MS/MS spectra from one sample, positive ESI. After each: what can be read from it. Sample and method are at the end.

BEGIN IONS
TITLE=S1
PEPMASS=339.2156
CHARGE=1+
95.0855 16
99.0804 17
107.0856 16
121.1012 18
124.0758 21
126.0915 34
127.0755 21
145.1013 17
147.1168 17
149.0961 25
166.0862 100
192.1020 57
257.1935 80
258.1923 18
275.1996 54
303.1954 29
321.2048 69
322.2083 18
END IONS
Likely formula C19H30O5 ([M+H]+, ion C19H31O5+). A better scan would help confirm this. Eluted at 225 s.
Peak formulas, by exact mass: 95.0855: C7H11+ | 99.0804: C6H11O+ | 107.0856: C8H11+ | 121.1012: C9H13+ | 127.0755: C7H11O2+ | 145.1013: C11H13+ | 147.1168: C11H15+ | 149.0961: C10H13O+ | 275.1996: C18H27O2+ | 303.1954: C19H27O3+ | 321.2048: C19H29O4+

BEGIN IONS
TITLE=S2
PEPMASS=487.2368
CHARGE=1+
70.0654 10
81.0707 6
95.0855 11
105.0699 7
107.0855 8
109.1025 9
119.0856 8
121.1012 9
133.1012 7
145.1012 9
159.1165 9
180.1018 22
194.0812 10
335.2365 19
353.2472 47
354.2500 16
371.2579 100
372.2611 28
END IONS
Best ion formula, uncertain: C24H39O8S+. A better scan would help confirm this. Some main peaks are unassigned, so the spectrum may be mixed. Eluted at 223 s.

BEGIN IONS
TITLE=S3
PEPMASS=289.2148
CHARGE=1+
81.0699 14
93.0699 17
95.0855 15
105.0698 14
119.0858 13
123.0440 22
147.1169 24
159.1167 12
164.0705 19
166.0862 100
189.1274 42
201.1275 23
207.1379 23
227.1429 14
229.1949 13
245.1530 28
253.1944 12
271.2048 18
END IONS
The ion is C19H29O2+. A better scan would help confirm this. Eluted at 227 s.
Peak formulas, by exact mass: 81.0699: C6H9+ | 93.0699: C7H9+ | 95.0855: C7H11+ | 105.0698: C8H9+ | 119.0858: C9H11+ | 123.0440: C7H7O2+ | 147.1169: C11H15+ | 159.1167: C12H15+ | 189.1274: C13H17O+ | 201.1275: C14H17O+ | 207.1379: C13H19O2+ | 227.1429: C16H19O+ | 229.1949: C17H25+ | 245.1530: C16H21O2+ | 253.1944: C19H25+ | 271.2048: C19H27O+

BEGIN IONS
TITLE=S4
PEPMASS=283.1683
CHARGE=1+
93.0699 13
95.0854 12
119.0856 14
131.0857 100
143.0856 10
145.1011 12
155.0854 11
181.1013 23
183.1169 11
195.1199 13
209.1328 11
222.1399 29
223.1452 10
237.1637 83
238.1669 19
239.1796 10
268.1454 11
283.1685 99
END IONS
Likely formula C19H22O2 ([M+H]+, ion C19H23O2+). Eluted at 229 s.
Peak formulas, by exact mass: 93.0699: C7H9+ | 95.0854: C7H11+ | 119.0856: C9H11+ | 131.0857: C10H11+ | 143.0856: C11H11+ | 145.1011: C11H13+ | 155.0854: C12H11+ | 181.1013: C14H13+ | 183.1169: C14H15+ | 209.1328: C16H17+ | 222.1399: C17H18+• | 237.1637: C18H21+ | 239.1796: C18H23+ | 268.1454: C18H20O2+• | 283.1685: precursor

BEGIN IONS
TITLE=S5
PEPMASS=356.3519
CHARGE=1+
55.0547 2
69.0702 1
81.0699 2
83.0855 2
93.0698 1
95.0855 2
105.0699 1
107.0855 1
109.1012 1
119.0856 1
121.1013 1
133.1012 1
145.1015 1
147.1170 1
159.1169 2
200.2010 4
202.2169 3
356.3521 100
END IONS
Best ion formula, uncertain: C22H46NO2+. Eluted at 225 s.
Peak formulas, by exact mass: 55.0547: C4H7+ | 69.0702: C5H9+ | 81.0699: C6H9+ | 83.0855: C6H11+ | 93.0698: C7H9+ | 95.0855: C7H11+ | 105.0699: C8H9+ | 107.0855: C8H11+ | 109.1012: C8H13+ | 119.0856: C9H11+ | 121.1013: C9H13+ | 133.1012: C10H13+ | 147.1170: C11H15+ | 200.2010: C12H26NO+ | 202.2169: C12H28NO+ | 356.3521: precursor

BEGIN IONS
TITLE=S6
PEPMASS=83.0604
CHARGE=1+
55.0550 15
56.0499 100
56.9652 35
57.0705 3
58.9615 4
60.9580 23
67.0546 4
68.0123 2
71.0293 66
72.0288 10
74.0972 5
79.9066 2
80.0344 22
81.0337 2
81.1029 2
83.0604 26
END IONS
The ion is C4H7N2+. A better scan would help confirm this. Some main peaks are unassigned, so the spectrum may be mixed. Eluted at 224 s.

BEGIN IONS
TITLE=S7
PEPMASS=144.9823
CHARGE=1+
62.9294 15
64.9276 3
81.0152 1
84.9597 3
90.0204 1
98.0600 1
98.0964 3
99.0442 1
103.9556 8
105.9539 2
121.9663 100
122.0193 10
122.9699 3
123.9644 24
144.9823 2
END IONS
Likely inorganic or metal-containing ion. Eluted at 232 s.

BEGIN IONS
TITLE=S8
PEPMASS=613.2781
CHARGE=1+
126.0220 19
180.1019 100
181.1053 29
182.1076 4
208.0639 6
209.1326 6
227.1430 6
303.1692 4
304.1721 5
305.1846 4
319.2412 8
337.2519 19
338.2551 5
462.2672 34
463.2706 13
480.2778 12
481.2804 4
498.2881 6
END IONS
Tentatively 3-Sulfocholyltaurine, CC(CCC(=O)NCCS(=O)(=O)O)C1CCC2C3C(O)CC4CC(OS(=O)(=O)O)CCC4(C)C3CC(O)C12C or a related isomer (C26H45NO10S2, [M+NH4]+). Class: Steroids and steroid derivatives. Eluted at 224 s.
Peak formulas, by exact mass: 126.0220: C2H8NO3S+ | 180.1019: C10H14NO2+ | 208.0639: C7H14NO4S+ | 227.1430: C16H19O+ | 304.1721: C18H26NOS+ | 498.2881: C23H48NO6S2+
Chance of each structure for C26H45NO10S2 [M+NH4]+: 3-Sulfocholyltaurine, CC(CCC(=O)NCCS(=O)(=O)O)C1CCC2C3C(O)CC4CC(OS(=O)(=O)O)CCC4(C)C3CC(O)C12C (0.13) | CC(CCC(=O)NCCS(=O)(=O)O)C1CCC2C3C(OS(=O)(=O)O)CC4CC(O)CCC4(C)C3CC(O)C12C (0.06) | CC(CCC(=O)NCCS(=O)(=O)O)C1CCC2C3C(OS(=O)(=O)O)C(O)C4CC(O)CCC4(C)C3CCC12C (0.04) | other (0.77)

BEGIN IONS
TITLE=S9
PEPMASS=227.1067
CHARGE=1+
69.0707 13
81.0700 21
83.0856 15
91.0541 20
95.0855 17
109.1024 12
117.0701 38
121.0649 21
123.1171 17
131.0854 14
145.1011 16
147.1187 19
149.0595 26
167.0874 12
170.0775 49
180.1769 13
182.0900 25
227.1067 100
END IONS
Likely formula C15H14O2 ([M+H]+, ion C15H15O2+). A better scan would help confirm this. Eluted at 220 s.
Peak formulas, by exact mass: 69.0707: C5H9+ | 81.0700: C6H9+ | 91.0541: C7H7+ | 95.0855: C7H11+ | 117.0701: C9H9+ | 121.0649: C8H9O+ | 131.0854: C10H11+ | 145.1011: C11H13+ | 149.0595: C9H9O2+ | 227.1067: precursor
Chance of each structure for C15H14O2 [M+H]+: Pinosylvin methyl ether, COc1cc(O)cc(C=Cc2ccccc2)c1 (0.17) | 5-(1-phenylprop-1-enyl)benzene-1,3-diol, CC=C(c1ccccc1)c1cc(O)cc(O)c1 (0.04) | 5-(3-phenylprop-1-enyl)benzene-1,3-diol, Oc1cc(O)cc(C=CCc2ccccc2)c1 (0.04) | other (0.75)

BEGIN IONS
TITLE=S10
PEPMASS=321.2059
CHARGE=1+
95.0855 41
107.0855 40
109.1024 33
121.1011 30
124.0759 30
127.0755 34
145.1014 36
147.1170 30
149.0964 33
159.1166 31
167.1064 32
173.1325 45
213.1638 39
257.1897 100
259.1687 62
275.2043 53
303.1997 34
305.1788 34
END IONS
Likely formula C19H28O4 ([M+H]+, ion C19H29O4+). Eluted at 226 s.
Peak formulas, by exact mass: 95.0855: C7H11+ | 107.0855: C8H11+ | 109.1024: C8H13+ | 121.1011: C9H13+ | 127.0755: C7H11O2+ | 145.1014: C11H13+ | 147.1170: C11H15+ | 149.0964: C10H13O+ | 159.1166: C12H15+ | 167.1064: C10H15O2+ | 173.1325: C13H17+ | 213.1638: C16H21+ | 257.1897: C18H25O+ | 259.1687: C17H23O2+

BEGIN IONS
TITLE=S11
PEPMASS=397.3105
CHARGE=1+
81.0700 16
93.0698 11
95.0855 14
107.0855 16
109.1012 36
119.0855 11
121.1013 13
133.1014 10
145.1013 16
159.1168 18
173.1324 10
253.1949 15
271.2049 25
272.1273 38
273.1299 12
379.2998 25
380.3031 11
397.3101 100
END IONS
The ion is C27H41O2+. Class: Steroids and steroid derivatives. Eluted at 229 s.
Peak formulas, by exact mass: 81.0700: C6H9+ | 93.0698: C7H9+ | 95.0855: C7H11+ | 107.0855: C8H11+ | 109.1012: C8H13+ | 119.0855: C9H11+ | 121.1013: C9H13+ | 133.1014: C10H13+ | 145.1013: C11H13+ | 159.1168: C12H15+ | 173.1324: C13H17+ | 253.1949: C19H25+ | 271.2049: C19H27O+ | 379.2998: C27H39O+ | 397.3101: precursor

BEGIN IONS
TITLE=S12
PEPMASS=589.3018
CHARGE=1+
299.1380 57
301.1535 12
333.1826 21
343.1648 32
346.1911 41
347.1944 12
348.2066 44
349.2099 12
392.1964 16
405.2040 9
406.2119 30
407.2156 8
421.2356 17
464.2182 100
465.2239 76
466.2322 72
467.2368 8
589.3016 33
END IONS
Likely formula C33H40N4O6 ([M+H]+, ion C33H41N4O6+). Eluted at 224 s.
Peak formulas, by exact mass: 299.1380: C17H19N2O3+ | 301.1535: C17H21N2O3+ | 343.1648: C19H23N2O4+ | 346.1911: C22H24N3O+ | 348.2066: C22H26N3O+ | 392.1964: C23H26N3O3+ | 406.2119: C24H28N3O3+ | 464.2182: C26H30N3O5+ | 465.2239: C28H33O6+ | 466.2322: C26H32N3O5+ | 589.3016: precursor
Chance of each structure for C33H40N4O6 [M+H]+: CC=C1C(=CC2=NC(=Cc3[nH]c(CC4NC(=O)C(CC)=C4C)c(C)c3CCC(=O)O)C(CCC(=O)O)=C2C)NC(=O)C1C (in silico) (0.13) | other (0.87)

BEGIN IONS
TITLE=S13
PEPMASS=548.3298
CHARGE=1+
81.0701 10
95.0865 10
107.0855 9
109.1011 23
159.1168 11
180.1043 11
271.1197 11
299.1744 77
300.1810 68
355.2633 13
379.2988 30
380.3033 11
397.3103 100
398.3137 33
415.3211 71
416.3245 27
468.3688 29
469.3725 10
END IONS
Fragments with one fitting formula: 159.1168 C12H15+, 109.1011 C8H13+, 107.0855 C8H11+, 95.0865 C7H11+, 81.0701 C6H9+. No confident formula. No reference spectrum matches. Eluted at 226 s.

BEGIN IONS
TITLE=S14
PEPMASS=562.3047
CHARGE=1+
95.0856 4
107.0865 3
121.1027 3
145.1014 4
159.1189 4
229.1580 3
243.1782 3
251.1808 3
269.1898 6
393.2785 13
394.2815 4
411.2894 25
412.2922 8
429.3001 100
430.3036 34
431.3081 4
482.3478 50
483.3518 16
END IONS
Best ion formula, uncertain: C27H48NO9S+. Eluted at 230 s.
Peak formulas, by exact mass: 95.0856: C7H11+ | 145.1014: C11H13+ | 269.1898: C19H25O+ | 429.3001: C24H45O4S+ | 482.3478: C27H48NO6+

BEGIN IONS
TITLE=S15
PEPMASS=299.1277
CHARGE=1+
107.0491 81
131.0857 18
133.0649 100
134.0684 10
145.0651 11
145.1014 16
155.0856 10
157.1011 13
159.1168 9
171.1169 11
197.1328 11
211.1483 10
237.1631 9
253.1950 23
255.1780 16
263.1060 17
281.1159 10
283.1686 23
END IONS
[M+H]+ of C18H18O4, probably Enterolactone, O=C1OCC(Cc2cccc(O)c2)C1Cc1cccc(O)c1. Class: Furanoid lignans. Eluted at 228 s.
Peak formulas, by exact mass: 107.0491: C7H7O+ (piece *Cc1cccc(O)c1) | 131.0857: C10H11+ | 133.0649: C9H9O+ | 145.0651: C10H9O+ | 145.1014: C11H13+ | 155.0856: C12H11+ | 157.1011: C12H13+ | 159.1168: C12H15+ | 171.1169: C13H15+ | 197.1328: C15H17+ | 211.1483: C16H19+ | 263.1060: C18H15O2+ | 281.1159: C18H17O3+
Chance of each structure for C18H18O4 [M+H]+: Enterolactone, O=C1OCC(Cc2cccc(O)c2)C1Cc1cccc(O)c1 (0.75) | 4,5-bis[(3-hydroxyphenyl)methyl]oxolan-3-one, O=C1COC(Cc2cccc(O)c2)C1Cc1cccc(O)c1 (0.04) | other (0.21)

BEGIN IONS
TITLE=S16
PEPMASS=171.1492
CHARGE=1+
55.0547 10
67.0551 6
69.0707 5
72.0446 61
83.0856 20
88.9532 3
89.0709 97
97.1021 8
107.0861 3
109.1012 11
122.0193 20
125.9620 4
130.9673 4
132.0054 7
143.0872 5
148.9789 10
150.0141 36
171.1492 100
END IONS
[M+H]+ of C9H18N2O; best candidate, uncertain: 3-Cyclohexyl-1,1-dimethylurea, CN(C)C(=O)NC1CCCCC1. Eluted at 227 s.
Peak formulas, by exact mass: 55.0547: C4H7+ | 67.0551: C5H7+ | 69.0707: C5H9+ | 72.0446: C3H6NO+ | 83.0856: C6H11+ | 89.0709: C3H9N2O+ | 97.1021: C7H13+ | 109.1012: C8H13+ | 171.1492: precursor
Chance of each structure for C9H18N2O [M+H]+: 3-Cyclohexyl-1,1-dimethylurea, CN(C)C(=O)NC1CCCCC1 (0.62) | other (0.38)

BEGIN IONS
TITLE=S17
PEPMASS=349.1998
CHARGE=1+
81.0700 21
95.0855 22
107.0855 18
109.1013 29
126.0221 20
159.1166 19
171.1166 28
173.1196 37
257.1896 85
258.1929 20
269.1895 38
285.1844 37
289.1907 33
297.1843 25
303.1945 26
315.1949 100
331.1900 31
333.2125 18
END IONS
Precursor loses H2O to 331.1900, CH2O2 to 303.1945, CH2O2 + H2O to 285.1844. Candidate ion formulas, none certain: C20H29O5+ (score 0.83, explains 73%). The first would be C20H28O5 as [M+H]+. If C20H29O5+: assigned ions: 331.1900 C20H27O4+, 303.1945 C19H27O3+, 285.1844 C19H25O2+, 269.1895 C19H25O+, 257.1896 C18H25O+, 171.1166 C13H15+, 159.1166 C12H15+, 109.1013 C8H13+, 107.0855 C8H11+, 95.0855 C7H11+, 81.0700 C6H9+. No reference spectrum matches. Eluted at 230 s.

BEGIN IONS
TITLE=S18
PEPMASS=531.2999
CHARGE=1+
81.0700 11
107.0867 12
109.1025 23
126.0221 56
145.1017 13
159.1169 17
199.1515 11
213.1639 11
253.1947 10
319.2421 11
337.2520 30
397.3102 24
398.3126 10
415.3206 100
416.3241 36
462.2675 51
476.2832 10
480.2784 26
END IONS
The ion is C27H47O8S+. A better scan would help confirm this. Eluted at 231 s.

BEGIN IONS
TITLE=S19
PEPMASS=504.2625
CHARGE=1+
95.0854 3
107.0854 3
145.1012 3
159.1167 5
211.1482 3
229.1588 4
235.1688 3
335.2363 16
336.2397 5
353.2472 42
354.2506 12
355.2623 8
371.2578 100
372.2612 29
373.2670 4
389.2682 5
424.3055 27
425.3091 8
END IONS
Best ion formula, uncertain: C24H42NO8S+. Eluted at 223 s.

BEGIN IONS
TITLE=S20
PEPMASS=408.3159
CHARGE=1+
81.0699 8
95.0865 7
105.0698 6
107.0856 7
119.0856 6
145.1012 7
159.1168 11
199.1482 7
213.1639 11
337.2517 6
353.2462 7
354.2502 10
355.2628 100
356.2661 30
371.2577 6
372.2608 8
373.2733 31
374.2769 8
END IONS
Fragments with one fitting formula: 159.1168 C12H15+, 145.1012 C11H13+, 119.0856 C9H11+, 107.0856 C8H11+, 105.0698 C8H9+, 95.0865 C7H11+, 81.0699 C6H9+. No confident formula. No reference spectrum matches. Eluted at 229 s.

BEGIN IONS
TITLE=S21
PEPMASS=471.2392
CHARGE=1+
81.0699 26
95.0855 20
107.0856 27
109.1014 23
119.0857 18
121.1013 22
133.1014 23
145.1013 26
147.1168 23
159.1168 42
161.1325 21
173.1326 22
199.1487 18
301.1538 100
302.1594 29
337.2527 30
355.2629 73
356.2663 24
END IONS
Fragments with one fitting formula: 173.1326 C13H17+, 161.1325 C12H17+, 159.1168 C12H15+, 147.1168 C11H15+, 145.1013 C11H13+, 133.1014 C10H13+, 121.1013 C9H13+, 119.0857 C9H11+, 109.1014 C8H13+, 107.0856 C8H11+, 95.0855 C7H11+, 81.0699 C6H9+. No confident formula. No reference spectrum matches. Eluted at 224 s.

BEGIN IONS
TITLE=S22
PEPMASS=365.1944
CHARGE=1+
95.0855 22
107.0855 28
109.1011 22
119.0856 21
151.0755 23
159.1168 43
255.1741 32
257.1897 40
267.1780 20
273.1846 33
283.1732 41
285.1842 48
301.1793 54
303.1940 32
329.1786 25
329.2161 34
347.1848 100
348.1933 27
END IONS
Likely formula C20H28O6 ([M+H]+, ion C20H29O6+). Eluted at 228 s.
Peak formulas, by exact mass: 95.0855: C7H11+ | 107.0855: C8H11+ | 109.1011: C8H13+ | 119.0856: C9H11+ | 151.0755: C9H11O2+ | 159.1168: C12H15+ | 255.1741: C18H23O+ | 257.1897: C18H25O+ | 273.1846: C18H25O2+ | 285.1842: C19H25O2+ | 301.1793: C19H25O3+ | 303.1940: C19H27O3+ | 347.1848: C20H27O5+ | 348.1933: C20H28O5+•

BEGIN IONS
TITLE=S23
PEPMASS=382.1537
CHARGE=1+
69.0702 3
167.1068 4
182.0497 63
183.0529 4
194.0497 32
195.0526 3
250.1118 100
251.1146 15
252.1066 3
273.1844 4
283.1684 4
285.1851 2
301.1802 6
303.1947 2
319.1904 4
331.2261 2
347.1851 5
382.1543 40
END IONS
[M+H]+ of C16H23N5O4S, probably CSc1nc(NCC=C(C)C)c2ncn(C3OC(CO)C(O)C3O)c2n1. Class: Purine nucleosides. Eluted at 225 s.
Peak formulas, by exact mass: 182.0497: C6H8N5S+ | 250.1118: C11H16N5S+ (piece *n1cnc2c(NCC=C(C)C)nc(SC)nc21) | 382.1543: precursor
Chance of each structure for C16H23N5O4S [M+H]+: CSc1nc(NCC=C(C)C)c2ncn(C3OC(CO)C(O)C3O)c2n1 (0.73) | other (0.27)

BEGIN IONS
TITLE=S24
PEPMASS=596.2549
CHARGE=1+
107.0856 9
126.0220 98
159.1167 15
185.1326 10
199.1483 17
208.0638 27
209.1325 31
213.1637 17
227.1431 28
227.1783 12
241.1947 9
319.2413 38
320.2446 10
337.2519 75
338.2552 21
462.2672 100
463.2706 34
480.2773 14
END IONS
Tentatively 3-Sulfocholyltaurine, CC(CCC(=O)NCCS(=O)(=O)O)C1CCC2C3C(O)CC4CC(OS(=O)(=O)O)CCC4(C)C3CC(O)C12C or a related isomer (C26H45NO10S2, [M+H]+). Class: Steroids and steroid derivatives. Eluted at 223 s.
Peak formulas, by exact mass: 107.0856: C8H11+ | 126.0220: C2H8NO3S+ | 159.1167: C12H15+ | 185.1326: C14H17+ | 199.1483: C15H19+ | 208.0638: C7H14NO4S+ | 209.1325: C16H17+ | 213.1637: C16H21+ | 227.1431: C16H19O+ | 227.1783: C17H23+ | 241.1947: C18H25+ | 319.2413: C24H31+ | 337.2519: C24H33O+ | 480.2773: C22H42NO10+
Chance of each structure for C26H45NO10S2 [M+H]+: 3-Sulfocholyltaurine, CC(CCC(=O)NCCS(=O)(=O)O)C1CCC2C3C(O)CC4CC(OS(=O)(=O)O)CCC4(C)C3CC(O)C12C (0.40) | CC(CCC(=O)NCCS(=O)(=O)O)C1CCC2C3C(OS(=O)(=O)O)CC4CC(O)CCC4(C)C3CC(O)C12C (0.13) | CC(CCC(=O)NCCS(=O)(=O)O)C1CCC2C3C(OS(=O)(=O)O)C(O)C4CC(O)CCC4(C)C3CCC12C (0.06) | other (0.41)

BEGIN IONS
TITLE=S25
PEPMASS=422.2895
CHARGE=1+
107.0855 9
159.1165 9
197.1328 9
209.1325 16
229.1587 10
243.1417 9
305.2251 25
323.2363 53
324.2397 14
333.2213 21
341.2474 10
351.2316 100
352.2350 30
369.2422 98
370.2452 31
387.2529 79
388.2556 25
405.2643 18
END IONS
Tentatively 3a-7,12-diketo-cholanic-acid, CC(CCC(=O)O)C1CCC2C3C(=O)CC4CC(O)CCC4(C)C3CC(=O)C12C or a related isomer (C24H36O5, [M+NH4]+). Class: Steroids and steroid derivatives. Eluted at 232 s.
Peak formulas, by exact mass: 107.0855: C8H11+ | 159.1165: C12H15+ | 197.1328: C15H17+ | 209.1325: C16H17+ | 229.1587: C16H21O+ | 305.2251: C23H29+ | 323.2363: C23H31O+ | 333.2213: C24H29O+ | 341.2474: C23H33O2+ | 351.2316: C24H31O2+ | 369.2422: C24H33O3+ | 387.2529: C24H35O4+ | 405.2643: C24H37O5+
Chance of each structure for C24H36O5 [M+NH4]+: 3a-7,12-diketo-cholanic-acid, CC(CCC(=O)O)C1CCC2C3C(=O)CC4CC(O)CCC4(C)C3CC(=O)C12C (0.34) | 3alpha-Hydroxy-1,7-dioxo-5beta-cholan-24-oic Acid, CC(CCC(=O)O)C1CCC2C3C(=O)CC4CC(O)CC(=O)C4(C)C3CCC12C (0.05) | CC(CCC(=O)O)C1CCC2C3CC(=O)C4CC(=O)CCC4(C)C3CC(O)C12C (0.03) | other (0.58)

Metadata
Species: Mus musculus
Acquired on: Q-Exactive
Preparation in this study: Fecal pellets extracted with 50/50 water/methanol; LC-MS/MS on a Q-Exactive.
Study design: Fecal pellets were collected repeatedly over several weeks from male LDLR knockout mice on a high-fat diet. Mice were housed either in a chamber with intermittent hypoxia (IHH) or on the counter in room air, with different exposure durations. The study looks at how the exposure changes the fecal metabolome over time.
Run details: time: collection 5; cage: 2; latitude and longitude as deposited: 32.84 N, 117.26 W; dose: 8 weeks; treatment: intermittent hypoxia (IHH); genotype: LDLR knockout; material: feces; medium: high-fat diet; extract: 50/50 water/methanol; setting: In chamber
Data set: Mouse Fecal Metabolites
